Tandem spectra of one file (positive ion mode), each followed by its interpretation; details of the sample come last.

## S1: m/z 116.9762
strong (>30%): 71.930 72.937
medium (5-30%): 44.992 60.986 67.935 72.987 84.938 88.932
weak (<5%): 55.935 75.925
Reads as inorganic or metal-containing ion. Confidence 0.80.

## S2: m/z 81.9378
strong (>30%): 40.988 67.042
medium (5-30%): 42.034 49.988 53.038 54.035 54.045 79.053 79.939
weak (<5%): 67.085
No confident formula. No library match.

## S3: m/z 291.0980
strong (>30%): 100.039 [C4H6NO2+] 146.058 158.060 [C10H8NO+] 160.076 [C10H10NO+] 199.087 [C12H11N2O+] 245.092 [C13H13N2O3+]
medium (5-30%): 72.044 [C3H6NO+] 85.028 [C4H5O2+] 97.028 [C5H5O2+] 112.040 114.054 [C5H8NO2+] 115.052 118.064 130.064 [C9H8N+] 132.046 132.080 [C9H10N+] 142.065 [C10H8N+] 146.044 [C5H8NO4+] 157.075 [C10H9N2+] 161.078 199.037 201.100 244.988
weak (<5%): 42.035 [C2H4N+] 68.048 160.122 175.084 247.104
Likely formula C14H14N2O5 ([M+H]+, ion C14H15N2O5+). Class: Carboxylic acids and derivatives. Confidence 0.89.

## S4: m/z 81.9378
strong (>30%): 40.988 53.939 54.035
Reads as inorganic or metal-containing ion. Confidence 0.80.

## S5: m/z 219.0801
strong (>30%): 58.066 [C3H8N+] 99.026 [C5H7S+] 116.054
medium (5-30%): 42.034 [C2H4N+] 55.054 [C4H7+] 58.995 [C2H3S+] 70.065 [C4H8N+] 73.011 [C3H5S+] 82.065 [C5H8N+] 83.074 84.044 [C4H6NO+] 86.991 [C3H3OS+] 116.016 [C4H6NOS+] 132.990
weak (<5%): 41.038 44.050 56.050 60.044 65.038 74.024 [C2H4NO2+] 84.079 101.005 101.041 112.038 [C5H6NO2+] 128.871 144.010 172.866 200.926
Likely formula C8H14N2O3S ([M+H]+, ion C8H15N2O3S+). Class: Carboxylic acids and derivatives. Confidence 0.99.
Structure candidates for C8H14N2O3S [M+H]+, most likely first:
- 11% CC1(C)NC(C(=O)NCC(=O)O)CS1 (in silico)
- 6% CCC1NC(C(=O)NCC(=O)O)CS1 (in silico)
- 3% C=CCSCC(N)C(=O)NCC(=O)O (in silico)
- 80% other

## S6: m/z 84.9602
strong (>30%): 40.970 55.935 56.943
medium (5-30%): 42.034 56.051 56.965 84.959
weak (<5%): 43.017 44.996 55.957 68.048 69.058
Reads as inorganic or metal-containing ion. Confidence 0.80.

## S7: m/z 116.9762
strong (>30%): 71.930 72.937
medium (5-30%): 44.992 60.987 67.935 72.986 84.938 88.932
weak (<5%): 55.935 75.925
Reads as inorganic or metal-containing ion. Confidence 0.80.

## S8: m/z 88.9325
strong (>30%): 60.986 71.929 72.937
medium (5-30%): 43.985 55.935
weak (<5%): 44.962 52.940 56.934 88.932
Reads as inorganic or metal-containing ion. Confidence 0.80.

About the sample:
Organism or sample type: Homo sapiens
Acquired on: 6545 Q-TOF LC/MS
Dose: 05 uL injection
Title: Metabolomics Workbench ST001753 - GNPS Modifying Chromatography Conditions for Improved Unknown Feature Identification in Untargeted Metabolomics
Keywords: GNPS
